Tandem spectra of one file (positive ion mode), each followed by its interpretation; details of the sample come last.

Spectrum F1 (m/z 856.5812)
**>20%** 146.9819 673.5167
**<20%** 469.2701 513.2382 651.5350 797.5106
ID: Losses from the precursor: C3H9N to 797.5106. A weak lead: PC 40:6, C48H84NO8P, [M+Na]+. Estimated probability 0.61. Elutes at 1219 s.

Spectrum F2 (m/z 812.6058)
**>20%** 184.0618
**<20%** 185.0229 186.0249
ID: Ion formula probably C46H85NO8P+. What was isolated is the M+2 isotope of that ion. Elutes at 1218 s.

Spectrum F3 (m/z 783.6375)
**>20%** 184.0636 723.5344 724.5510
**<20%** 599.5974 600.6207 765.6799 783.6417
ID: Likely the lipid SM 40:3;O2 (C45H87N2O6P, [M+H]+). A better scan would help confirm this. Estimated probability 0.77. Elutes at 1250 s.

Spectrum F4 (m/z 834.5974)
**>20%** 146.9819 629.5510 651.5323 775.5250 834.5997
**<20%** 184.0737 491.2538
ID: Losses from the precursor: C3H9N to 775.5250. Main product ions: 775.5250 C43H77NaO8P+, 629.5510 C41H73O4+, 146.9819 C2H5NaO4P+. Ion formula probably C46H86NNaO8P+. Likely class: Glycerophospholipids. Estimated probability 0.59. Elutes at 1292 s.

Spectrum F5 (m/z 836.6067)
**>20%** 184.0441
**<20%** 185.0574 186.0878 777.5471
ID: Ion formula probably C48H85NO8P+. What was isolated is the M+2 isotope of that ion. Estimated probability 0.68. Elutes at 1215 s.

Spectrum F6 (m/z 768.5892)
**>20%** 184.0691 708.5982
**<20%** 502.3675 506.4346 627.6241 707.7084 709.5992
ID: Ion formula probably C44H83NO7P+. Elutes at 1217 s.

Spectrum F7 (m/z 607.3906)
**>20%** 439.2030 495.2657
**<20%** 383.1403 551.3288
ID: Losses from the precursor: C4H8 to 551.3288. Main product ions: 551.3288 C34H48O4P+, 495.2657 C30H40O4P+, 439.2030 C26H32O4P+, 383.1403 C22H24O4P+. C38H56O4P+; most likely C38H55O4P as [M+H]+. No structure assigned. Estimated probability 0.88. Elutes at 1273 s.
Candidates for C38H55O4P [M+H]+, with the chance of each: 16% CC(C)(C)c1ccc(OP(=O)(Oc2ccc(C(C)(C)C)cc2C(C)(C)C)Oc2ccc(C(C)(C)C)cc2C(C)(C)C)cc1 (in silico); 4% (2-tert-butylphenyl) bis(2,4-ditert-butylphenyl) phosphate, CC(C)(C)c1ccc(OP(=O)(Oc2ccccc2C(C)(C)C)Oc2ccc(C(C)(C)C)cc2C(C)(C)C)c(C(C)(C)C)c1; 80% other

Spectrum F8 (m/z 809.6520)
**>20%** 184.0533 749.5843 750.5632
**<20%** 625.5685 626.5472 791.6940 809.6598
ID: Ion formula probably C47H90N2O6P+. A better scan would help confirm this. Elutes at 1275 s.

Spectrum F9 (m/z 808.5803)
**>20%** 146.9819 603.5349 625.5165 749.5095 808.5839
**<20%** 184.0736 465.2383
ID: Losses from the precursor: C3H9N to 749.5095. Main product ions: 749.5095 C41H75NaO8P+, 603.5349 C39H71O4+, 465.2383 C23H39NaO6P+, 146.9819 C2H5NaO4P+. Ion formula probably C44H84NNaO8P+. Likely class: Glycerophospholipids. Estimated probability 0.64. Elutes at 1266 s.

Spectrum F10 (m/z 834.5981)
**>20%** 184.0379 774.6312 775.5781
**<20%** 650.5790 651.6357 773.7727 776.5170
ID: Ion formula probably C48H85NO8P+. A better scan would help confirm this. Elutes at 1191 s.

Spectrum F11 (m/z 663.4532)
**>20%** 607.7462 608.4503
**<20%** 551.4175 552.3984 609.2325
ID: Composition C42H64O4P+; not identified further. A better scan would help confirm this. Some main peaks are unassigned, so the spectrum may be mixed. Elutes at 1270 s.

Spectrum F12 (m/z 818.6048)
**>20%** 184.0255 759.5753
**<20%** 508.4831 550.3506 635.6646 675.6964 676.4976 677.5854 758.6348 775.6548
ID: Ion formula probably C48H85NO7P+. A better scan would help confirm this. Elutes at 1273 s.

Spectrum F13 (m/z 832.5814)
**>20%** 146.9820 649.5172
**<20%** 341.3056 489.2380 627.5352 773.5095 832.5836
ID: Losses from the precursor: C3H9N to 773.5095. A weak lead: PC 38:4, C46H84NO8P, [M+Na]+. Estimated probability 0.50. Elutes at 1244 s.

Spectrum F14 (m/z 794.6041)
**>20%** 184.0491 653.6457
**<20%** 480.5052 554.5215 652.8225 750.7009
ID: A weak lead: PC 38:3, C46H86NO8P, [M+H-H2O]+. Estimated probability 0.59. Elutes at 1268 s.

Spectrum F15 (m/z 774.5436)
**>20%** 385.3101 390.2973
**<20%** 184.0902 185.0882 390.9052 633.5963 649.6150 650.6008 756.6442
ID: Ion formula probably C45H77NO7P+. A better scan would help confirm this. Elutes at 1196 s.

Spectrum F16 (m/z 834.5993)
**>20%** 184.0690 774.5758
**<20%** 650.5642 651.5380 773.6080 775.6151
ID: Ion formula probably C48H85NO8P+. Elutes at 1213 s.

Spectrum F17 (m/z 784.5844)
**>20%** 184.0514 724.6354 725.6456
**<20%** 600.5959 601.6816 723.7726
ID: Likely the lipid PC 36:3 (C44H82NO8P, [M+H]+). Estimated probability 0.72. Elutes at 1219 s.

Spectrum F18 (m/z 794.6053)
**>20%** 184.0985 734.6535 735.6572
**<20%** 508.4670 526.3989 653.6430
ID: Ion formula probably C46H85NO7P+. Elutes at 1299 s.

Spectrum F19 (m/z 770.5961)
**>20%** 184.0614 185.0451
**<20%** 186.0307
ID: A weak lead: PC O-36:4, C44H82NO7P, [M+H]+. What was isolated is the M+2 isotope of that ion. Estimated probability 0.63. Elutes at 1209 s.

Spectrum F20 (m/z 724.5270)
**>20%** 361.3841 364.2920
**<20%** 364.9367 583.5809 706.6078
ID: Ion formula probably C41H75NO7P+. A better scan would help confirm this. Elutes at 1214 s.

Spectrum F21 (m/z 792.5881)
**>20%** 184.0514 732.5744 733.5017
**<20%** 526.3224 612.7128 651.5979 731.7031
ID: Ion formula probably C46H83NO7P+. A better scan would help confirm this. Elutes at 1207 s.

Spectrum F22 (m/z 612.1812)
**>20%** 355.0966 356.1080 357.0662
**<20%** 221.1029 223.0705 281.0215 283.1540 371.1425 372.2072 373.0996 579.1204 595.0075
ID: Reads as siloxane background ion. A better scan would help confirm this. Estimated probability 0.93. Elutes at 1234 s.

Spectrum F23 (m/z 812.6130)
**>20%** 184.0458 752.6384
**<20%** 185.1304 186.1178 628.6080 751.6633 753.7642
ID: Ion formula probably C44H88NNaO8P+. A better scan would help confirm this. Elutes at 1258 s.

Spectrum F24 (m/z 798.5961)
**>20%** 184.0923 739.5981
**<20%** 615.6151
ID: Ion formula probably C45H85NO8P+. Likely class: Glycerophospholipids. A better scan would help confirm this. Estimated probability 0.80. Elutes at 1235 s.

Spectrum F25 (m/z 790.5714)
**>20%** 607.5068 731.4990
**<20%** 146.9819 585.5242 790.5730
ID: Losses from the precursor: C3H9N to 731.4990. Main product ions: 731.4990 C41H73NaO7P+, 585.5242 C39H69O3+. C44H82NNaO7P+; most likely C44H82NO7P as [M+Na]+. No structure assigned. Likely class: Glycerophospholipids. Estimated probability 0.77. Elutes at 1202 s.

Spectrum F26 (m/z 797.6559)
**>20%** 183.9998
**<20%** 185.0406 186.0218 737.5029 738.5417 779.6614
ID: Likely the lipid SM 41:3;O2 (C46H89N2O6P, [M+H]+). A better scan would help confirm this. Estimated probability 0.71. Elutes at 1295 s.

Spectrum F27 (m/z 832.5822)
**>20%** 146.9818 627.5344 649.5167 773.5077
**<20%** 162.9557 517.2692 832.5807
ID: Losses from the precursor: C3H9N to 773.5077. Fragments: 773.5077 C43H75NaO8P+, 517.2692 C27H43NaO6P+, 146.9818 C2H5NaO4P+. A weak lead: PC 38:4, C46H84NO8P, [M+Na]+. Estimated probability 0.50. Elutes at 1211 s.

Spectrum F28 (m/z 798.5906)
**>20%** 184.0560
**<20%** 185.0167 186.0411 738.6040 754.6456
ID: Ion formula probably C45H83NO8P+. What was isolated is the M+2 isotope of that ion. Elutes at 1191 s.

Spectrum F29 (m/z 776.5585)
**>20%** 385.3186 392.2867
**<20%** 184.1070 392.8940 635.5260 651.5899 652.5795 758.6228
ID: Composition C45H79NO7P+; not identified further. A better scan would help confirm this. Elutes at 1292 s.

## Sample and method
Mass spectrometer: LTQ Velos ETD
Run type: pooled QC
Method: LC-MS/MS lipidomics positive mode
Study: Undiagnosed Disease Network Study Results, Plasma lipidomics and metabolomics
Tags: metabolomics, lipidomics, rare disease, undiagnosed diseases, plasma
